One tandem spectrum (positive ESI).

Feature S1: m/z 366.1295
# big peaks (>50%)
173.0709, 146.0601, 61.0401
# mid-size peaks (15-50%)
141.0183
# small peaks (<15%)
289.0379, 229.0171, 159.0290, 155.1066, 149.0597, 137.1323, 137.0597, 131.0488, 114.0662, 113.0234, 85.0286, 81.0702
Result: Ion formula probably C16H20N3O7+. Retention time: 1.1 min.
Assigned peaks: m/z 81.0702 C6H9+; m/z 85.0286 C4H5O2+; m/z 113.0234 C5H5O3+; m/z 114.0662 C4H8N3O+; m/z 131.0488 C9H7O+; m/z 137.0597 C8H9O2+; m/z 137.1323 C10H17+; m/z 141.0183 C6H5O4+; m/z 146.0601 C9H8NO+; m/z 149.0597 C9H9O2+; m/z 155.1066 C9H15O2+; m/z 159.0290 C6H7O5+; m/z 173.0709 C10H9N2O+

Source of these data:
Source: Homo sapiens
Instrument: Q Exactive
Material: urine
Method: C18 RP-UHPLC, positive mode, Q Exactive
Study: IIN - Seed Urine Data
